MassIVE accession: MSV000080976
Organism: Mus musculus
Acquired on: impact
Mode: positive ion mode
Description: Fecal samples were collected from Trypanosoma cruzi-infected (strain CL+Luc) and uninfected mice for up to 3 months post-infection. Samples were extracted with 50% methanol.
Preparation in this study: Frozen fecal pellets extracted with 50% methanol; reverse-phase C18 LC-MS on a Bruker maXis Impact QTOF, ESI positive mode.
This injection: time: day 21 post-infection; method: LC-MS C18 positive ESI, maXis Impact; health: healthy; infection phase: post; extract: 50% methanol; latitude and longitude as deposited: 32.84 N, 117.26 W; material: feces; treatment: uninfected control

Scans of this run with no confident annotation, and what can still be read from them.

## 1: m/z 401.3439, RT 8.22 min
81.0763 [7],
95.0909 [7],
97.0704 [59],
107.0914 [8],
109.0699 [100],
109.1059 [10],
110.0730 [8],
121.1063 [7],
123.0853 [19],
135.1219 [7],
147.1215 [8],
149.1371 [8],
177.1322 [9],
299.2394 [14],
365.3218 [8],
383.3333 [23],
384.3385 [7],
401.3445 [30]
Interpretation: Ion C27H45O2+, likely [M+H]+ of C27H44O2; structure open. Some main peaks are unassigned, so the spectrum may be mixed.

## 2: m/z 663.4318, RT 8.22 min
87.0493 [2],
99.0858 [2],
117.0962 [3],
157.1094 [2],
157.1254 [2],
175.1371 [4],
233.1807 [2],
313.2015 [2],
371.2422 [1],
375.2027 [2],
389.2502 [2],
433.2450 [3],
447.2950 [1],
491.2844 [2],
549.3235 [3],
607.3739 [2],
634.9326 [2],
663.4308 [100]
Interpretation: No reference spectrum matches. Formula: undetermined. Precursor loses C4H8 to 607.3739.

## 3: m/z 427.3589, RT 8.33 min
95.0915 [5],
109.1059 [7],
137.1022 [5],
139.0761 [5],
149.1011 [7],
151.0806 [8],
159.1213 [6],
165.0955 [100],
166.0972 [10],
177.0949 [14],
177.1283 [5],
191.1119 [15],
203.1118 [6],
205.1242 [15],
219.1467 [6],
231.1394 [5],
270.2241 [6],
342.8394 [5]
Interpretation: Ion formula C29H47O2+; adduct and structure open. This scan alone may not settle the call. Some main peaks are unassigned, so the spectrum may be mixed.

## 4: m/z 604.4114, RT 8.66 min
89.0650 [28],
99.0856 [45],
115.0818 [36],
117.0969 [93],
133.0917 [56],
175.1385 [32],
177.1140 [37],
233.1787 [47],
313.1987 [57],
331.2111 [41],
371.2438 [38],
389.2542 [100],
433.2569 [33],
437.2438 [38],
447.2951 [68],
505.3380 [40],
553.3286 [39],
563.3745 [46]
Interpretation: Tentative composition C28H62NO10S+. The call may need more than this one scan.

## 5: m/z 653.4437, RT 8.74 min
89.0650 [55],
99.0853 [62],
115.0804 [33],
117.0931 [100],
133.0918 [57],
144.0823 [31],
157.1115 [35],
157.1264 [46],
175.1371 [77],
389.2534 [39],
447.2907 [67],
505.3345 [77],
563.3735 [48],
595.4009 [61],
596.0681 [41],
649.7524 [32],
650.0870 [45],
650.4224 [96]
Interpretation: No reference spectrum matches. Formula: undetermined. Fragments with one fitting formula: 144.0823 C10H10N+, 117.0931 C6H13O2+.

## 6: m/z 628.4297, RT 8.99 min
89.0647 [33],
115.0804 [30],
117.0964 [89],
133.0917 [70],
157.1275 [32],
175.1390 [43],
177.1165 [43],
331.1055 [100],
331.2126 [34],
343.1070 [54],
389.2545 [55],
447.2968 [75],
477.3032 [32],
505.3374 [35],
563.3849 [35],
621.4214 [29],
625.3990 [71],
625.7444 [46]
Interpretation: Likely siloxane background ion. This scan alone may not settle the call.

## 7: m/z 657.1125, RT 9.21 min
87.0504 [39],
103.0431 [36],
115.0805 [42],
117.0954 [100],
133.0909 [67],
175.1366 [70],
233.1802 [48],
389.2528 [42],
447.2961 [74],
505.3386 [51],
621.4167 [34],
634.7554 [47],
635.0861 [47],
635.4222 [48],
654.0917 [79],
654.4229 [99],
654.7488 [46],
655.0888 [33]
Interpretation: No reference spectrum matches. Formula: undetermined.

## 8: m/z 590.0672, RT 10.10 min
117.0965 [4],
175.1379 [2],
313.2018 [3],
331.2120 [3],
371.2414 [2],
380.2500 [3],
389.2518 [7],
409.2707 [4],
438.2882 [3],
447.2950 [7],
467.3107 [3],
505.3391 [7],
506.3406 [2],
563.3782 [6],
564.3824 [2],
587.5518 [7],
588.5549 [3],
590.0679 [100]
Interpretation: Likely inorganic or metal-containing ion. This scan alone may not settle the call.

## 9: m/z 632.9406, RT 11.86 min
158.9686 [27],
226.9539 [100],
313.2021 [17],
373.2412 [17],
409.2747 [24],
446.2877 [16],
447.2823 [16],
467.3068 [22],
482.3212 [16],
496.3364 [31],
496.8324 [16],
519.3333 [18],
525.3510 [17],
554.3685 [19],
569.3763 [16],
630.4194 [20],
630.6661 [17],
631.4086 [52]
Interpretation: Likely inorganic or metal-containing ion. This scan alone may not settle the call.

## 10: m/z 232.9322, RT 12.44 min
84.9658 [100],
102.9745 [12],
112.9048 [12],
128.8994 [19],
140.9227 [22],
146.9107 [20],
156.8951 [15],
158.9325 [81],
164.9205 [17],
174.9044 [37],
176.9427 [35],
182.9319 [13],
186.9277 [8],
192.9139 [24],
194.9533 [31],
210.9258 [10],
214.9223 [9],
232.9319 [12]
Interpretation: Likely inorganic or metal-containing ion.

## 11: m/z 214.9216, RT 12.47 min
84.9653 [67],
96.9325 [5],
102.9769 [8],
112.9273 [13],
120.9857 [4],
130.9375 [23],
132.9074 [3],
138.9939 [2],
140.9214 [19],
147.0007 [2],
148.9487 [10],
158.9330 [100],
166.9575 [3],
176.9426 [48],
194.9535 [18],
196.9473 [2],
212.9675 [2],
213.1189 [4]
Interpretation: Likely inorganic or metal-containing ion.

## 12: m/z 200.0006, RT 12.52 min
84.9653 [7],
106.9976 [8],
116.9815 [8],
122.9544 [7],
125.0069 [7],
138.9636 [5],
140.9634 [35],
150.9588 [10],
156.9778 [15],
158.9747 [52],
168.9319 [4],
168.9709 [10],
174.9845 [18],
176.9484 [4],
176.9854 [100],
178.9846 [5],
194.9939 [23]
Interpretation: Likely inorganic or metal-containing ion.
